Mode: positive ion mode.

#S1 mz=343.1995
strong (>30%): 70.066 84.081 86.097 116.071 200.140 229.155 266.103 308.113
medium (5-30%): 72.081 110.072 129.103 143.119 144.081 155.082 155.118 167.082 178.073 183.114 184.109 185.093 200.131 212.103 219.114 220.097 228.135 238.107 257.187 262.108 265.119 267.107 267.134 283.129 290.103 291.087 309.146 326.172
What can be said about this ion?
Ion formula probably C15H27N4O5+. A better scan would help confirm this. Retention 87 s.
Peak assignments: 326.172 C15H24N3O5+ (NH3 lost) | 283.129 C13H19N2O5+ (C2H8N2 lost) | 267.134 C13H19N2O4+ (C2H8N2O lost) | 265.119 C13H17N2O4+ (C2H10N2O lost) | 257.187 C13H25N2O3+ (C2H2N2O2 lost) | 238.107 C12H16NO4+ | 229.155 C11H21N2O3+ | 228.135 C10H18N3O3+ | 220.097 C12H14NO3+ | 219.114 C12H15N2O2+ | 212.103 C9H14N3O3+ | 200.140 C9H18N3O2+ | 185.093 C8H13N2O3+ | 184.109 C8H14N3O2+ | 183.114 C9H15N2O2+ | 167.082 C8H11N2O2+ | 155.118 C8H15N2O+ | 155.082 C7H11N2O2+ | 144.081 C10H10N+ | 143.119 C7H15N2O+ | 129.103 C6H13N2O+ | 116.071 C5H10NO2+ | 110.072 C5H8N3+ | 86.097 C5H12N+ | 84.081 C5H10N+ | 72.081 C4H10N+ | 70.066 C4H8N+
Candidates for C15H26N4O5 [M+H]+, with the chance of each: Asn-Ile-Pro, CCC(C)C(NC(=O)C(N)CC(N)=O)C(=O)N1CCCC1C(=O)O (12%) | Asn-Leu-Pro, CC(C)CC(NC(=O)C(N)CC(N)=O)C(=O)N1CCCC1C(=O)O (4%) | none of these (84%)

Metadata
Organism: Homo sapiens
MS platform: Q Exactive
Material form: lyophilized
Material: feces
Extract: methanol-water (1:1)
Method: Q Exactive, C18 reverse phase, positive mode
Treatment: omnivore diet
Data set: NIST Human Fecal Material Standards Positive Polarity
